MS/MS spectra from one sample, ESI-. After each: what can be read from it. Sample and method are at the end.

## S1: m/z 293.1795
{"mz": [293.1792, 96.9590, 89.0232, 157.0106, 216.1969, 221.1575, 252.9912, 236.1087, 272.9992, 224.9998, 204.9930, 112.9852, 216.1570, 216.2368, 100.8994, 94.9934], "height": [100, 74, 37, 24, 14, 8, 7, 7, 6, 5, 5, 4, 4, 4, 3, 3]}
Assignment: Tentative formulas, best first: C14H29O4S-, score 0.43. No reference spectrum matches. The spectrum may be mixed. Retention time: 9.7 min. Energy setting: 40.

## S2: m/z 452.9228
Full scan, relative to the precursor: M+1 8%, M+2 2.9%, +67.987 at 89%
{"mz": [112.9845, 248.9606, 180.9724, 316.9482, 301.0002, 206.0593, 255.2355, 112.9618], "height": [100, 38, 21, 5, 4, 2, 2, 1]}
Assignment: Reads as inorganic or metal-containing ion. Estimated probability 0.80. Retention time: 9.7 min. Energy setting: 40.

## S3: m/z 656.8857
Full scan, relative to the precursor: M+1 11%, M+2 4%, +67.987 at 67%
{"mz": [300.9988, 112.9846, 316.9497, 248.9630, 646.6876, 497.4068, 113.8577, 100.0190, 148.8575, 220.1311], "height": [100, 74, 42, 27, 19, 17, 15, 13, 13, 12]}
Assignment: Reads as inorganic or metal-containing ion. Estimated probability 0.80. Retention time: 9.7 min. Energy setting: 40.

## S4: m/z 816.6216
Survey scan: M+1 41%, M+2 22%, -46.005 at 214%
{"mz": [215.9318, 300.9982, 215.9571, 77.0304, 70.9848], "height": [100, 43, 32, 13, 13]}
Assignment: Tentative composition C45H86NO11-. This ion alone may not settle the call. Some main peaks are unassigned, so the spectrum may be mixed. Retention time: 9.7 min. Energy setting: 40.

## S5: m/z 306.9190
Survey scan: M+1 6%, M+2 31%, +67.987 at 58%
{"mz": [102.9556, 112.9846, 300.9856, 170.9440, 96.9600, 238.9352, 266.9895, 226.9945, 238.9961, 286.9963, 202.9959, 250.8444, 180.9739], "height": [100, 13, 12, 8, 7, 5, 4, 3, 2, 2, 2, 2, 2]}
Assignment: Reads as inorganic or metal-containing ion. Estimated probability 0.80. Retention time: 9.7 min. Energy setting: 40.

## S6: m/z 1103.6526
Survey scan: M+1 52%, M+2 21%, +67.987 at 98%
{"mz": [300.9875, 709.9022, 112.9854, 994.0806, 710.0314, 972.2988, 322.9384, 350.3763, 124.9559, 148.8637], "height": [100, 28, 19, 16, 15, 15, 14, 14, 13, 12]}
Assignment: Tentative composition C60H95O18-. A better scan would help confirm this. Some main peaks are unassigned, so the spectrum may be mixed. Retention time: 9.7 min. Energy setting: 40.

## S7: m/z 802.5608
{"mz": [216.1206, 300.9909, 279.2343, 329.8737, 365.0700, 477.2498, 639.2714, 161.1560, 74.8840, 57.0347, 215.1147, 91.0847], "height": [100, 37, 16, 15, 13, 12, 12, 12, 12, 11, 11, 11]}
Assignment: Tentative composition C43H81NO10P-. Some main peaks are unassigned, so the spectrum may be mixed. The spectrum may be mixed. Retention time: 9.7 min. Energy setting: 40.

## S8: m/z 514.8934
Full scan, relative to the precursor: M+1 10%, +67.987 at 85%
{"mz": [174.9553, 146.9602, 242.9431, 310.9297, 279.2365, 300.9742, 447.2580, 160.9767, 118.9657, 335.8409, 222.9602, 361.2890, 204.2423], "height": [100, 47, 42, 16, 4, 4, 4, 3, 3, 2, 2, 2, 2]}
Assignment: Reads as inorganic or metal-containing ion. A better scan would help confirm this. Estimated probability 0.78. Retention time: 9.7 min. Energy setting: 40.

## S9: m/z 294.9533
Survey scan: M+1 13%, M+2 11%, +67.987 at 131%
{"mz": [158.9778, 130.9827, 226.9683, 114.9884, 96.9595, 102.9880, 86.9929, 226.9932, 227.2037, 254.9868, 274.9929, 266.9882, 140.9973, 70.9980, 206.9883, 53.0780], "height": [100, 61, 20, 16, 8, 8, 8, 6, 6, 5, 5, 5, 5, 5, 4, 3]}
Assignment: Reads as inorganic or metal-containing ion. Estimated probability 0.80. Retention time: 9.7 min. Energy setting: 40.

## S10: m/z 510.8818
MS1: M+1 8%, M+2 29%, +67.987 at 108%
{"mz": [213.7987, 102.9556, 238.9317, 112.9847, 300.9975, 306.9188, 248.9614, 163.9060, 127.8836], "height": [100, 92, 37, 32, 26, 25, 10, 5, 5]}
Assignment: Reads as inorganic or metal-containing ion. Estimated probability 0.65. Retention time: 9.7 min. Energy setting: 40.

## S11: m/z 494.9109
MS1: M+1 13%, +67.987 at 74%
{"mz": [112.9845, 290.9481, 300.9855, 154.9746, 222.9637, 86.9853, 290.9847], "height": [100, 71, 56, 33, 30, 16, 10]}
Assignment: Reads as inorganic or metal-containing ion. Estimated probability 0.80. Retention time: 9.7 min. Energy setting: 40.

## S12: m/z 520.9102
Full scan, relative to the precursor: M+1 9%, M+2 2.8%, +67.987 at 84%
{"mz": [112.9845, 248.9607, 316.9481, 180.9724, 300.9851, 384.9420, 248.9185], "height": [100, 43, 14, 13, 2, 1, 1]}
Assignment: Reads as inorganic or metal-containing ion. Estimated probability 0.80. Retention time: 9.7 min. Energy setting: 40.

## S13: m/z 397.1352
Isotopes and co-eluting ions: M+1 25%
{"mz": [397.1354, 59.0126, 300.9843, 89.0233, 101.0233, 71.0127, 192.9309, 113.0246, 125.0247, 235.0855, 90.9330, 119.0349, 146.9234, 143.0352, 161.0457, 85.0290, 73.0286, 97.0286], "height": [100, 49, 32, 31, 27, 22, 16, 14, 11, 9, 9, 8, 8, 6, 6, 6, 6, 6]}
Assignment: Neutral losses: C12H20O10 to 73.0286. No confident formula. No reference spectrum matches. Retention time: 9.7 min. Energy setting: 40.

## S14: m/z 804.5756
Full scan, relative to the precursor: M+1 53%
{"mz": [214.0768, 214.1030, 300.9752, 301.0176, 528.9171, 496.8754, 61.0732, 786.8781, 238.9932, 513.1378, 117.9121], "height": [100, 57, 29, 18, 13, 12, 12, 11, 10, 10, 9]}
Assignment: The ion is C43H83NO10P-. Retention time: 9.7 min. Energy setting: 40.

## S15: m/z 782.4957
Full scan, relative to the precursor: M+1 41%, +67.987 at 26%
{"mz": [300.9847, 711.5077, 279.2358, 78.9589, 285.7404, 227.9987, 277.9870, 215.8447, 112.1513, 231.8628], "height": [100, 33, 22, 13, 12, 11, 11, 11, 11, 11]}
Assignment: Tentative composition C42H73NO10P-. A better scan would help confirm this. Retention time: 9.7 min. Energy setting: 40.

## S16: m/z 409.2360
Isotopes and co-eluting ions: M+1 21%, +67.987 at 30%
{"mz": [152.9950, 78.9578, 409.2350, 300.9824, 341.2059, 96.9693, 341.3092, 158.8449, 212.0442, 115.0370], "height": [100, 42, 31, 15, 5, 5, 4, 4, 4, 3], "label": ["C3H6O5P-", "O3P-", "precursor", "", "C15H34O6P- (loss of C4H4O)", "H2O4P-", "", "", "", ""]}
Assignment: Probably LPA 16:0, C19H39O7P, as [M-H]-. Estimated probability 0.82. Retention time: 9.7 min. Energy setting: 40.

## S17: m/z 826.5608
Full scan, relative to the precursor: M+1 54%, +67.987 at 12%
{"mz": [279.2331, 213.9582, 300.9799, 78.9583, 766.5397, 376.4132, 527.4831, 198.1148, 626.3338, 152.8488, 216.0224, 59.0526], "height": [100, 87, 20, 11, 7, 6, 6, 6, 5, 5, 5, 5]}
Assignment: Tentative composition C43H82NNaO10P-. This ion alone may not settle the call. Retention time: 9.7 min. Energy setting: 40.

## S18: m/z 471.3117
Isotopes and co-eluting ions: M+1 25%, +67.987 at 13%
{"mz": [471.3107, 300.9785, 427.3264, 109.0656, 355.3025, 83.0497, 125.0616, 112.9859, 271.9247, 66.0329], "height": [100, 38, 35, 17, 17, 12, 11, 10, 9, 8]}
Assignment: The ion is C29H43O5-. A better scan would help confirm this. Retention time: 9.7 min. Energy setting: 40.

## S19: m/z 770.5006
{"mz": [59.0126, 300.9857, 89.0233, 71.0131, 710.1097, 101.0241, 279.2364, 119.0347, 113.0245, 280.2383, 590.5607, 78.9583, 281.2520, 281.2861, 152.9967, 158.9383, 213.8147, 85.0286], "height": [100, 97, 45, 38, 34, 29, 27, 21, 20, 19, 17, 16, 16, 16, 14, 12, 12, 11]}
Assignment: No confident formula. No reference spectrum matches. The spectrum may be mixed. Retention time: 9.7 min. Energy setting: 40.

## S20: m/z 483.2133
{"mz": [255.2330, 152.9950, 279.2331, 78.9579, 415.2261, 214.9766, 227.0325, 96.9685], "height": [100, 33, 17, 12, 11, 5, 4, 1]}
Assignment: Tentative composition C22H37NaO8P-. This ion alone may not settle the call. The spectrum may be mixed. Retention time: 9.7 min. Energy setting: 40.

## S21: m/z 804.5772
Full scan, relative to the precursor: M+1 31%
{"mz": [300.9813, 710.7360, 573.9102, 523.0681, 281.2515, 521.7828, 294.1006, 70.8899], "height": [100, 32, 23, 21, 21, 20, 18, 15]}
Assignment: Tentative composition C43H83NO10P-. Some main peaks are unassigned, so the spectrum may be mixed. Retention time: 9.7 min. Energy setting: 40.

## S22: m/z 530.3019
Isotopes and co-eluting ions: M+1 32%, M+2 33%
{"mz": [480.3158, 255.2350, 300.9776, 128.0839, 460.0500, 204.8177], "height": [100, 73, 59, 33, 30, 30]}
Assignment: The ion is C24H50ClNO7P-. A better scan would help confirm this. Some main peaks are unassigned, so the spectrum may be mixed. Retention time: 9.8 min. Energy setting: 40.

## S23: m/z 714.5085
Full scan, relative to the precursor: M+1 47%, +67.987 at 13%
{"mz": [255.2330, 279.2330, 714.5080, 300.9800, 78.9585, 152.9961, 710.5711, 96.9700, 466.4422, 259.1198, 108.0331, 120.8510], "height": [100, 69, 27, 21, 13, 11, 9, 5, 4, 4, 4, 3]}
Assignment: The ion is C39H73NO8P-. A better scan would help confirm this. Retention time: 9.8 min. Energy setting: 40.

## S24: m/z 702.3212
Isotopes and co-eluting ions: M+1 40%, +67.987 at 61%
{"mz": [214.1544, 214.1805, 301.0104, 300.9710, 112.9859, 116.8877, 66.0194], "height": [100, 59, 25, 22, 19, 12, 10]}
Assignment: Tentative formulas, best first: C40H46F2N3O4S-, score 0.83. If right, neutral C40H47F2N3O4S, [M-H]-. Assuming C40H46F2N3O4S-: fragments: 214.1805 C12H24NO2-, 214.1544 C10H20N3O2-, 112.9859 C5H2FS-. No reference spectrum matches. Retention time: 9.8 min. Energy setting: 40.

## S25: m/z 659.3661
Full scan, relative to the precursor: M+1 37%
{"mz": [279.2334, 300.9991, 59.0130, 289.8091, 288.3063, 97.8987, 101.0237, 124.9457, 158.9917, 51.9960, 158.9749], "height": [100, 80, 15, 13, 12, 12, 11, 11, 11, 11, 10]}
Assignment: No confident formula. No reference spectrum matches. Retention time: 9.8 min. Energy setting: 40.

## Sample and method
Sample origin: Triticum aestivum
Instrument: Thermo Q Exactive HF-X Orbitrap
Material: grain
Strain: Zhengmai 7698
Extract: 80% methanol
Method: negative polarity, C18
This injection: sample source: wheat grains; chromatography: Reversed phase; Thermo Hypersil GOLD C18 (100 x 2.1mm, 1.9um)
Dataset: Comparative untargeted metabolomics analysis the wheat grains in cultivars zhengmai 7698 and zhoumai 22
